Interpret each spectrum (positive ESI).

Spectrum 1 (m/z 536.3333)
Strong (> 25 %): 184.0732 [C5H15NO4P+]
Weak (≤ 25 %): 184.1121 [C13H14N+],185.0858,217.9389,230.9477,233.0639,242.1991,249.0854,262.9394,271.0479,273.0925,275.0874,291.2083 [C15H32O3P+],337.4118,355.1860 [C15H32O7P+ loss of C11H19NO],373.1026,401.2201,409.1590,411.2129 [C18H36O8P+ loss of C8H15N],415.1492,427.2095,435.6724,459.9120,494.2922,500.3083,511.2772,518.3224 [C26H49NO7P+ loss of H2O],520.3528
Result: Ion C26H51NO8P+, likely [M+H]+ of C26H50NO8P; structure open. Class: Glycerophospholipids. Estimated probability 0.70. Retention 316 s.

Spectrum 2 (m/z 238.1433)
Strong (> 25 %): 178.1225 [C11H16NO+ loss of C2H4O2]
Weak (≤ 25 %): 179.1246,209.1030,238.1432 [precursor]
Result: Ion C13H20NO3+, likely [M+H]+ of C13H19NO3; structure open. A better scan would help confirm this. Estimated probability 0.83. Retention 294 s.

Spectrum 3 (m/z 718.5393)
Strong (> 25 %): 184.0707,456.3661 [C26H50NO5+],577.5219
Weak (≤ 25 %): 184.1718,209.1245,233.2308,253.2610,254.2620,308.3038,353.1761,390.2446,396.0458,409.1761,431.2243,456.0431,457.3744,460.3716,480.3383,538.6396,544.3423,561.0395,578.5242,595.1391,649.5092,666.4508,680.3702,682.4964,716.4637
Result: Best ion formula, uncertain: C39H77NO8P+. Estimated probability 0.74. Retention 331 s.

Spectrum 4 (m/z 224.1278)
Strong (> 25 %): 224.1267 [precursor]
Weak (≤ 25 %): 182.0885,194.0791,195.0885 [C10H13NO3+•],195.1125
Result: Composition C12H18NO3+; not identified further. A better scan would help confirm this. Estimated probability 0.95. Retention 229 s.

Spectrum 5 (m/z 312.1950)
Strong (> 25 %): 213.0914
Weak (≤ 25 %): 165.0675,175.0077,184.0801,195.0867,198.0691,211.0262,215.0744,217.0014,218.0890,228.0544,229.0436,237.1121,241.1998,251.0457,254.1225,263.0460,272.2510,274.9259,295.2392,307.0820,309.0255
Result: Best ion formula, uncertain: C20H26NO2+. Retention 237 s.

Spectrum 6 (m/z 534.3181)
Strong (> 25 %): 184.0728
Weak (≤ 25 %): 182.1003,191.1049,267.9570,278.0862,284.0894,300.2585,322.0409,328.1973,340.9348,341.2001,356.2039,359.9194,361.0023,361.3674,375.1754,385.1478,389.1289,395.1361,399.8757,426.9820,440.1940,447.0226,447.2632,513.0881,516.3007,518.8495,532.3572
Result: Composition C26H49NO8P+; not identified further. Retention 328 s.

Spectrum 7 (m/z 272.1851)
Strong (> 25 %): 195.1380 [C12H19O2+ loss of C2H7NO2]
Weak (≤ 25 %): 177.1335,191.1438 [C13H19O+ loss of CH7NO3],193.1579 [C13H21O+ loss of CH5NO3],196.1353,199.0917,233.0612,237.1606,263.0107
Result: Ion C14H26NO4+, likely [M+NH4]+ of C14H22O4; structure open. Estimated probability 0.84. Retention 302 s.

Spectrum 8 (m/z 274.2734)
Strong (> 25 %): 256.2629 [C16H34NO+ loss of H2O],274.2737 [precursor]
Weak (≤ 25 %): 197.0845,200.8755,210.2180,226.8636,230.2434,240.2267,241.1578,241.2317,247.2340,257.2614
Result: Composition C16H36NO2+; not identified further. A better scan would help confirm this. Estimated probability 0.92. Retention 318 s.

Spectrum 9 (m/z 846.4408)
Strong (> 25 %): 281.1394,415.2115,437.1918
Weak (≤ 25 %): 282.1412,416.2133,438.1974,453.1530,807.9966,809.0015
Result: Best ion formula, uncertain: C48H64NO12+. This ion alone may not settle the call. Retention 349 s.

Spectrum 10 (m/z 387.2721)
Strong (> 25 %): 205.1310 [C10H18N2NaO+ loss of C10H18N2O]
Weak (≤ 25 %): 178.1190,179.1295,181.0774,205.1972,206.1332,206.1596,216.0997,221.9923,223.1411,231.0829,232.0697,247.0197,252.0742,302.6741,313.2074
Result: Best ion formula, uncertain: C20H36N4NaO2+. A better scan would help confirm this. Estimated probability 0.76. Retention 217 s.

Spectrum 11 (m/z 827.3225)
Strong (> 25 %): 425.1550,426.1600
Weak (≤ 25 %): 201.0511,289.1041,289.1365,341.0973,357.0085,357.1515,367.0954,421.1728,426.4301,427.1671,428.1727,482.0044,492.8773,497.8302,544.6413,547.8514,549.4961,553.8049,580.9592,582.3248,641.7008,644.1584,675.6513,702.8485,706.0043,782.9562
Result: Best ion formula, uncertain: C44H52NaO14+. Estimated probability 0.73. Retention 312 s.

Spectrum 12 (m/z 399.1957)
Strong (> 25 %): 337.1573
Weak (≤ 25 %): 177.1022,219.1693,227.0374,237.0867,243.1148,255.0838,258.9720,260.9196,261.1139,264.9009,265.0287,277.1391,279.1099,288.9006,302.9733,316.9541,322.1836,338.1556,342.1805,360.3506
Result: Composition C14H28N6NaO6+; not identified further. This ion alone may not settle the call. Retention 233 s.

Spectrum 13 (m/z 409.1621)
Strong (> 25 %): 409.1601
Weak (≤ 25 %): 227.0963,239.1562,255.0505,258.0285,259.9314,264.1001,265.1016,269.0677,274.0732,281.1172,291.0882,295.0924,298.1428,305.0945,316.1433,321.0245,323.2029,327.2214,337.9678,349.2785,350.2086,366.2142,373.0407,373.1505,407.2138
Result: Best ion formula, uncertain: C22H26NaO6+. This ion alone may not settle the call. Retention 306 s.

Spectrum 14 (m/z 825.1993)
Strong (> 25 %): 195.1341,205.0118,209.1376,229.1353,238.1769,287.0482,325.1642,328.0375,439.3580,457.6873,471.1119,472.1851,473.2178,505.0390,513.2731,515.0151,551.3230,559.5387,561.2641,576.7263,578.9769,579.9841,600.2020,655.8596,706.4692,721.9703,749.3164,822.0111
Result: Best ion formula, uncertain: C43H37O17+. A better scan would help confirm this. Some main peaks are unassigned, so the spectrum may be mixed. Retention 345 s.

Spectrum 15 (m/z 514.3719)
Strong (> 25 %): 236.1484 [C10H22NO5+],496.3634 [C28H50NO6+ loss of H2O]
Weak (≤ 25 %): 177.1371,211.0333,224.0017,237.1528,243.2122,255.1780,262.2337,263.1784,275.0516,334.7966,342.9268,347.0983,351.2643,367.0814,378.1015,379.1915,385.1956,391.2802,428.8473,478.3537 [C28H48NO5+ loss of 2 H2O],479.3452,479.3946,494.2365,497.3687,498.3854,512.3571
Result: Best ion formula, uncertain: C28H52NO7+. A better scan would help confirm this. Estimated probability 0.70. Retention 331 s.

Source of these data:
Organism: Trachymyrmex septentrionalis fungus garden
Instrument: maXis
Sample metadata: material: fungus garden; extract: dichloromethane/methanol; method: C18 reversed phase, ESI, maXis Q-TOF
Title: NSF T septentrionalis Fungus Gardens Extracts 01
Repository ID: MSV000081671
